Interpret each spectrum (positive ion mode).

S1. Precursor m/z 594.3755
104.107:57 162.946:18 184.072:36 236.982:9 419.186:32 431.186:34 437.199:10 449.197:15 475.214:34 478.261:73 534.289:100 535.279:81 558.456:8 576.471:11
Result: The ion is C29H57NO9P+. Retention time: 107 s.

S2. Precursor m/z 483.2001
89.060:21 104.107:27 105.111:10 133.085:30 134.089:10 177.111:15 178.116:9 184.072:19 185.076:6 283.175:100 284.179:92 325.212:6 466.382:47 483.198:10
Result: Fragments with one fitting formula: 104.107 C5H14NO+, 89.060 C4H9O2+. Possible markers: 104.107 (choline), 89.060 (polyethylene glycol unit). Retention time: 119 s.

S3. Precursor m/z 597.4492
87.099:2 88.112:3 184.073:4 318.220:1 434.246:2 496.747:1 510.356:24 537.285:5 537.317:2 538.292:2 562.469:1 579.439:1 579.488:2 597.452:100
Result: Tentative formulas, best first: C33H61N2O7+ (42% of fragment height). Top candidate: [M+H]+ of C33H60N2O7. If C33H61N2O7+: peaks explained: 579.439 C33H59N2O6+, 318.220 C23H28N+, 88.112 C5H14N+. Retention time: 123 s.

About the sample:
Study design: Pregnant sheep were exposed to three doses of bisphenol A (BPA) during gestation, and plasma lipid profiles were compared with untreated controls. The aim is to test whether gestational BPA exposure alters circulating free fatty acids and causes dyslipidemia.
Run type: pooled QC
Dataset: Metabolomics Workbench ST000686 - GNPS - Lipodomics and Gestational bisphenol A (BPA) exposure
